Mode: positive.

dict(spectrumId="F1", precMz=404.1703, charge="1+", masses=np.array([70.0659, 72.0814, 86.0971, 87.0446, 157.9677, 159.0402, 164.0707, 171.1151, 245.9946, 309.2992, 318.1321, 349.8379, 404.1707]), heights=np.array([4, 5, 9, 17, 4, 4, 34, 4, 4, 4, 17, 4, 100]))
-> Ranked ion formulas (unconfirmed): C16H31NNaO7S+ 0.08. Small ions: 87.0446 C4H7O2+, 86.0971 C5H12N+, 72.0814 C4H10N+, 70.0659 C4H8N+. Often a marker: 86.0971 (leucine or isoleucine immonium); isomers are possible. RT 0.7 min.

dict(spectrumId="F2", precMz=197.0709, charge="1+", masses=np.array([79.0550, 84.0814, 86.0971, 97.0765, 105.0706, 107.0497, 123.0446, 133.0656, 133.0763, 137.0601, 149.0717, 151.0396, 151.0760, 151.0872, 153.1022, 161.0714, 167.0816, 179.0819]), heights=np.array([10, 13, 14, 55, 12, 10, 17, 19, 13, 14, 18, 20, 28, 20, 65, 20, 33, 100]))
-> Small ions: 151.0760 C9H11O2+, 133.0763 C8H9N2+, 107.0497 C7H7O+, 105.0706 C8H9+, 86.0971 C5H12N+, 84.0814 C5H10N+, 79.0550 C6H7+. RT 0.7 min.

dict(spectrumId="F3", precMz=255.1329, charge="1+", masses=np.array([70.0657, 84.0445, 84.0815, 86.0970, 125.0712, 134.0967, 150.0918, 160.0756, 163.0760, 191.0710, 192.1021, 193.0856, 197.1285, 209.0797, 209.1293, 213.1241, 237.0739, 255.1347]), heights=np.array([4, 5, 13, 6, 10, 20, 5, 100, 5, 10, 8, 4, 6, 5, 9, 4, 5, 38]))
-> Ranked ion formulas (unconfirmed): C12H19N2O4+ 0.87. The first would be C12H18N2O4 as [M+H]+. If C12H19N2O4+: peaks explained: 213.1241 C10H17N2O3+, 209.1293 C11H17N2O2+, 197.1285 C10H17N2O2+, 192.1021 C11H14NO2+, 191.0710 C11H11O3+, 163.0760 C10H11O2+, 160.0756 C10H10NO+, 150.0918 C9H12NO+, 134.0967 C9H12N+, 125.0712 C6H9N2O+, 86.0970 C5H12N+, 84.0815 C5H10N+, 84.0445 C4H6NO+, 70.0657 C4H8N+. RT 0.8 min.

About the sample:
Organism or sample type: Homo sapiens
Instrument: Q Exactive
This injection: material: feces; method: C18 reverse phase, ESI positive, Q Exactive; time: visit T2; treatment: anti-inflammatory diet; extract: methanol-water (1:1); clinical group: rheumatoid arthritis
Data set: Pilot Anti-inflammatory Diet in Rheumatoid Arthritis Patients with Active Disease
Keywords: rheumatoid arthritis, diet
